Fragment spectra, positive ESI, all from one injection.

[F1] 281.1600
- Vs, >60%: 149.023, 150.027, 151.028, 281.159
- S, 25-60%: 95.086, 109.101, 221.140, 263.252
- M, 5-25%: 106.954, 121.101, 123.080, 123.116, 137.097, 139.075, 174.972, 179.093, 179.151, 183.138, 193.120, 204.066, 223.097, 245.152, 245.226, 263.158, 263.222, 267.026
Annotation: Precursor loses C2H4O2 to 221.140. No formula scored well. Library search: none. tR 44.4 min.

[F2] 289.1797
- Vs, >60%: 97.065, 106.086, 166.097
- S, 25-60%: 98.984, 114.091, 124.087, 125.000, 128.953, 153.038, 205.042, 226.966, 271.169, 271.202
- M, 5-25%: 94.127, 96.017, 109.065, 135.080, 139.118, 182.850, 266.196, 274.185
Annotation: Ion formula probably C18H25O3+. tR 44.6 min.

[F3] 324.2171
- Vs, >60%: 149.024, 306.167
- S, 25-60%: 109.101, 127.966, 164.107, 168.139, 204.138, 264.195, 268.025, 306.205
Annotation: Ion formula probably C18H30NO4+. tR 44.8 min.
Chance of each structure for C18H29NO4 [M+H]+: 12% Lycofawcine, CC(=O)OC1CC2C(O)C(C)CC34C1CCCN3CCCC24O | 88% none of these
Annotated peaks: m/z 306.205 C18H28NO3+ | m/z 264.195 C16H26NO2+ | m/z 204.138 C13H18NO+ | m/z 168.139 C10H18NO+ | m/z 164.107 C10H14NO+ | m/z 149.024 C8H5O3+ | m/z 109.101 C8H13+

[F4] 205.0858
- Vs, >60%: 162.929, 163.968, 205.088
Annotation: Likely siloxane background ion. A better scan would help confirm this. tR 44.9 min.

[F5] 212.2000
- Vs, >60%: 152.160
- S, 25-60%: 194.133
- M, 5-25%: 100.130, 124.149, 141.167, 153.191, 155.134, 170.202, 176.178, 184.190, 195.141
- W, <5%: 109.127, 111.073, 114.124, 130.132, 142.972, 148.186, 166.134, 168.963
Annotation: Composition C13H26NO+; not identified further. A better scan would help confirm this. Much of the strong signal is not assigned to this ion. tR 45.2 min.

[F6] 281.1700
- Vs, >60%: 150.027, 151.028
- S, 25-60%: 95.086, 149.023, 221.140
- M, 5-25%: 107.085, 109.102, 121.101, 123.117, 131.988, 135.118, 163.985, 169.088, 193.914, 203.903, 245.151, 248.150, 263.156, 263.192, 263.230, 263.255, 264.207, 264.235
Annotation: Low-mass fragments fit 135.118 C10H15+, 123.117 C9H15+, 121.101 C9H13+, 109.102 C8H13+, 95.086 C7H11+. No formula scored well. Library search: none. tR 45.5 min.

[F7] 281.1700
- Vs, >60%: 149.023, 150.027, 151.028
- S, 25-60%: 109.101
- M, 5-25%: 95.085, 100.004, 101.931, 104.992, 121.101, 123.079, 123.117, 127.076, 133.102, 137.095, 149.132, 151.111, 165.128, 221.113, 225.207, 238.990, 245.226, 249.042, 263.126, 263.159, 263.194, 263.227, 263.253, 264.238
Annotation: Precursor loses H2O to 263.159. Low-mass fragments fit 133.102 C10H13+, 123.117 C9H15+, 95.085 C7H11+. No formula scored well. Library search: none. tR 46.8 min.

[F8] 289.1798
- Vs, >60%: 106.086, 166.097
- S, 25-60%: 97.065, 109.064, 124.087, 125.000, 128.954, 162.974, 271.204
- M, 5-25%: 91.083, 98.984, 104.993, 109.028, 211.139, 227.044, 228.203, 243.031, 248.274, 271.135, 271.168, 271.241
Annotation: Ion formula probably C18H25O3+. tR 46.9 min.

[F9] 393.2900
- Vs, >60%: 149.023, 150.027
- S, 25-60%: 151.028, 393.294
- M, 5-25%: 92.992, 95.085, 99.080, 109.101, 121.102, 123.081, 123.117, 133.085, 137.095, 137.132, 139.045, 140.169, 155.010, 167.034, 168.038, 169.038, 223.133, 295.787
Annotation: Low-mass fragments fit 137.132 C10H17+, 123.117 C9H15+, 123.081 C8H11O+, 121.102 C9H13+, 109.101 C8H13+, 95.085 C7H11+. No formula scored well. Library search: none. tR 46.9 min.

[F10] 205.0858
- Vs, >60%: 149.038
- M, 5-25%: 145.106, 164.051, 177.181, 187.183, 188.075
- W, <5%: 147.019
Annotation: Likely formula C12H12O3 ([M+H]+, ion C12H13O3+). tR 47.1 min.

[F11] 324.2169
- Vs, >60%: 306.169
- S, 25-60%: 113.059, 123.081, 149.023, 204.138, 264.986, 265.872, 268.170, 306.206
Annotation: Ion formula probably C18H30NO4+. tR 47.1 min.

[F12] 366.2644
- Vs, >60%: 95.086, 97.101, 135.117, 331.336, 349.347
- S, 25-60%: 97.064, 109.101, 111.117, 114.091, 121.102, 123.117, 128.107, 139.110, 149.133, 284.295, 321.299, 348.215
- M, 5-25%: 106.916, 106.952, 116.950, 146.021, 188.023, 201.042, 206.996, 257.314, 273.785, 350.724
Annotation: Ion formula probably C21H36NO4+. tR 47.6 min.

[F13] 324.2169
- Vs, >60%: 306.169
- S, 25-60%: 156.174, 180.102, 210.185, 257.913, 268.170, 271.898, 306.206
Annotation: Ion formula probably C18H30NO4+. tR 48.2 min.

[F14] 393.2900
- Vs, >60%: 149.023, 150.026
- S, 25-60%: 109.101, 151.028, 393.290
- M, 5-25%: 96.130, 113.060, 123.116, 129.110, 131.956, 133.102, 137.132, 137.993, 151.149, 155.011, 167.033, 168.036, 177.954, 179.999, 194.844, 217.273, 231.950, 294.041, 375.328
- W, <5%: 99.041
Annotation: Low-mass fragments fit 151.149 C11H19+, 137.132 C10H17+, 133.102 C10H13+, 123.116 C9H15+, 113.060 C6H9O2+, 109.101 C8H13+. No formula scored well. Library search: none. tR 48.5 min.

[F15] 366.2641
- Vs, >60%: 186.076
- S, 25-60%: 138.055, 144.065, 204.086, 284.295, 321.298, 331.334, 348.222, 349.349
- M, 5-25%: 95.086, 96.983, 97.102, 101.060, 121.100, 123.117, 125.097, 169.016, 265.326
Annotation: Low-mass fragments fit 144.065 C6H10NO3+, 123.117 C9H15+, 121.100 C9H13+, 97.102 C7H13+, 95.086 C7H11+. No formula scored well. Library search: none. tR 48.6 min.

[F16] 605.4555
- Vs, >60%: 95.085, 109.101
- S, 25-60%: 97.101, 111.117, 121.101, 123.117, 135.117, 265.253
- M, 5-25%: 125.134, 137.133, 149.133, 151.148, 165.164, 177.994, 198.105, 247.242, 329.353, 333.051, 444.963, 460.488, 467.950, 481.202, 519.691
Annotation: Ion formula probably C40H61O4+. tR 48.8 min.
Annotated peaks: m/z 265.253 C18H33O+ | m/z 247.242 C18H31+ | m/z 165.164 C12H21+ | m/z 151.148 C11H19+ | m/z 149.133 C11H17+ | m/z 137.133 C10H17+ | m/z 135.117 C10H15+ | m/z 123.117 C9H15+ | m/z 121.101 C9H13+ | m/z 111.117 C8H15+ | m/z 109.101 C8H13+ | m/z 97.101 C7H13+ | m/z 95.085 C7H11+

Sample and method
Organism or sample type: Mus musculus; MERS coronavirus
Instrument: LTQ Orbitrap Velos
Dose: 5x10^4 pfu
Material: lung
Treatment: icMERS-CoV MA1 infection, 5x10^4 pfu
Method: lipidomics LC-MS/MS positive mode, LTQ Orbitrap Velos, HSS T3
Strain: C57BL/6J-hDPP4
Time: day 7
Dataset: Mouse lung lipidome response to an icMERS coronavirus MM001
